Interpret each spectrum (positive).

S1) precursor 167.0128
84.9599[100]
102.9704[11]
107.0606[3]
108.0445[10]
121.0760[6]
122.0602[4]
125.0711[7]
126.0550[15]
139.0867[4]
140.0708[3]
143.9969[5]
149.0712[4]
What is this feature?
Likely calcium adduct ion: CaC5H7N2O2+. Confidence 0.65. RT = 0.8 min

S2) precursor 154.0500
58.0656[8]
59.0735[7]
67.0546[4] C5H7+
68.0498[5] C4H6N+
80.0497[22] C5H6N+
81.0337[12] C5H5O+
98.0601[6] C5H8NO+
107.0605[8]
108.0444[100] C6H6NO+
108.0808[9]
109.0284[10] C6H5O2+
109.0478[7]
109.1013[4]
125.0710[23]
126.0550[76] C6H8NO2+
127.0585[7]
136.0758[17]
154.0500[6] precursor
Identity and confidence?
Ion C7H8NO3+, likely [M+H]+ of C7H7NO3; structure open. Confidence 0.81. RT = 0.8 min

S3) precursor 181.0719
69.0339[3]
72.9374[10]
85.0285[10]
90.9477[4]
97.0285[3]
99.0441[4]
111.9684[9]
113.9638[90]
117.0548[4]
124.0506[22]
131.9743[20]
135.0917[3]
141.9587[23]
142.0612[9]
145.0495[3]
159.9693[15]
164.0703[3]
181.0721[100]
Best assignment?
Ion formula C7H9N4O2+; adduct and structure open. Some main peaks are unassigned, so the spectrum may be mixed. RT = 0.9 min

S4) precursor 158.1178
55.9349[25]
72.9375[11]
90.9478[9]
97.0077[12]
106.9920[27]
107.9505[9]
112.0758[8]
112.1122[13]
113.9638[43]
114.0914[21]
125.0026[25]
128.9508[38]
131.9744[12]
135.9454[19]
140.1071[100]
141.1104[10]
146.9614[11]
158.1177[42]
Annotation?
Ion formula C8H16NO2+; adduct and structure open. Some main peaks are unassigned, so the spectrum may be mixed. RT = 0.9 min

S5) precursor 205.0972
80.0497[12] C5H6N+
81.0337[52] C5H5O+
85.0286[23] C4H5O2+
110.0602[12] C6H8NO+
118.0654[8] C8H8N+
126.0553[8] C6H8NO2+
132.0808[12] C9H10N+
138.0551[9] C7H8NO2+
144.0809[21] C10H10N+
145.0496[9]
146.0602[89] C9H8NO+
146.9819[13]
147.0634[11]
160.0759[12] C10H10NO+
187.0866[17] C11H11N2O+
188.0708[100] C11H10NO2+
189.0741[14]
205.0974[38] precursor
Annotation?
[M+H]+ of C11H12N2O2; best candidate, uncertain: Tryptophan, NC(Cc1c[nH]c2ccccc12)C(=O)O. Confidence 0.67. RT = 0.9 min.
Possible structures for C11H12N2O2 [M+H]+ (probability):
Tryptophan, NC(Cc1c[nH]c2ccccc12)C(=O)O (67%)
not listed (33%)

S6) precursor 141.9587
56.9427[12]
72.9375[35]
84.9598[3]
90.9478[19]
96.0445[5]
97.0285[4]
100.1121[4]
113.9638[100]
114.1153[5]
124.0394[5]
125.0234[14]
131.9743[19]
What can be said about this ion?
Reads as inorganic or metal-containing ion. Confidence 0.80. RT = 0.9 min

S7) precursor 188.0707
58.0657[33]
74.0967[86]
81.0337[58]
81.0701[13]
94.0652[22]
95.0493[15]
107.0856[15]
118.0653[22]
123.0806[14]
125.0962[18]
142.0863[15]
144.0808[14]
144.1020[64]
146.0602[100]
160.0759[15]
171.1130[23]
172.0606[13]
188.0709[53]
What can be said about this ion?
Tentative composition C11H10NO2+. RT = 0.9 min

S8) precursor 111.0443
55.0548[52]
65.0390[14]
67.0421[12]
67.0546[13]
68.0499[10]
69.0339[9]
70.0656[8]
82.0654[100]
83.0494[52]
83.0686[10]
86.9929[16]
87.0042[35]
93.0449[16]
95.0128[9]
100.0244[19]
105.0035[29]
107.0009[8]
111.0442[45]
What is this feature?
Ion C6H7O2+, likely [M+H]+ of C6H6O2; structure open. RT = 0.9 min

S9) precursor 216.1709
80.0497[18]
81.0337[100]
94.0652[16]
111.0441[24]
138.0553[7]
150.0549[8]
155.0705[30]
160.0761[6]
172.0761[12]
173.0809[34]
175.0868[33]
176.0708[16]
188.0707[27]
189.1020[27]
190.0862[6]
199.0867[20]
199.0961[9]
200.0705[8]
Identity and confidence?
Ion formula C10H22N3O2+; adduct and structure open. A better scan would help confirm this. RT = 0.9 min

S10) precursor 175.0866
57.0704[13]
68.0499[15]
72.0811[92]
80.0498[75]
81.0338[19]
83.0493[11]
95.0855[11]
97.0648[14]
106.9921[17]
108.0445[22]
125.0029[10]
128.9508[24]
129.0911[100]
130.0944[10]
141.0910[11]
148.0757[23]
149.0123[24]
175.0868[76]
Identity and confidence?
Tentative composition C10H11N2O+. RT = 0.9 min

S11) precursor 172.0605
67.0546[18] C5H7+
83.0493[19] C5H7O+
84.9598[24]
95.0492[17] C6H7O+
98.0601[30] C5H8NO+
98.9841[21]
100.1121[95]
109.0285[14] C6H5O2+
109.1013[18]
111.0442[33] C6H7O2+
126.0551[100] C6H8NO2+
127.0391[46] C6H7O3+
128.1434[14]
130.9667[27]
138.0549[38]
144.0657[15] C6H10NO3+
148.9772[24]
172.0606[14] precursor
What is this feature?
Ion C7H10NO4+, likely [M+H]+ of C7H9NO4; structure open. A better scan would help confirm this. Confidence 0.73. RT = 1.0 min

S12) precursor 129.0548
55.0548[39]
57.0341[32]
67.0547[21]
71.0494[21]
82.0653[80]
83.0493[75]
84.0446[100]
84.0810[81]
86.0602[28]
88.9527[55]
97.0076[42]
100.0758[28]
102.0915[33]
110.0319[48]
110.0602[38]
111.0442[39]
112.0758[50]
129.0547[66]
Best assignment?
Precursor loses H2O to 111.0442, CH2O2 to 83.0493, C2H2O3 to 55.0548. Small ions: 111.0442 C6H7O2+, 84.0446 C4H6NO+, 83.0493 C5H7O+, 71.0494 C4H7O+, 67.0547 C5H7+. RT = 1.1 min

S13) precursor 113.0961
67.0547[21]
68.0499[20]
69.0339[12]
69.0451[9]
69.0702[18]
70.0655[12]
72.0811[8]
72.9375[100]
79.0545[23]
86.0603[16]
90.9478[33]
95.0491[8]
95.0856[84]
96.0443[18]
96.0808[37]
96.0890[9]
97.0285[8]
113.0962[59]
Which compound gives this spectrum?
Precursor loses H2O to 95.0856, C2H6O to 67.0547. Small ions: 95.0856 C7H11+, 72.0811 C4H10N+, 70.0655 C4H8N+, 69.0702 C5H9+, 69.0451 C3H5N2+, 69.0339 C4H5O+, 68.0499 C4H6N+, 67.0547 C5H7+. RT = 1.2 min

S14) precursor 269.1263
182.0579[73] C10H9NNaO+
183.0613[6]
210.0528[100] C11H9NNaO2+
211.0561[12]
269.1262[41] precursor
What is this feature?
Likely Hypaphorine, C[N+](C)(C)C(Cc1c[nH]c2ccccc12)C(=O)O (C14H18N2O2, [M+Na]+). Confidence 0.81. RT = 1.2 min.
Possible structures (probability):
Hypaphorine, C[N+](C)(C)C(Cc1c[nH]c2ccccc12)C(=O)O as [M+Na]+ (81%)
3-(1H-indol-3-yl)-2-(propylamino)propanoic acid, CCCNC(Cc1c[nH]c2ccccc12)C(=O)O as [M+Na]+ (7%)
not listed (12%)

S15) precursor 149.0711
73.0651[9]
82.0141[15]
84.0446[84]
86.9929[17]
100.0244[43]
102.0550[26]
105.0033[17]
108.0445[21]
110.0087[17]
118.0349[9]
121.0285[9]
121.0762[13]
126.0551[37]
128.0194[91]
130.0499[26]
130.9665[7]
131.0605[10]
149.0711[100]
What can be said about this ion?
Ion formula C8H9N2O+; adduct and structure open. A better scan would help confirm this. Some main peaks are unassigned, so the spectrum may be mixed. RT = 1.2 min

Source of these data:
Organism: Homo sapiens
Instrument: Q Exactive
Material: human milk
MassIVE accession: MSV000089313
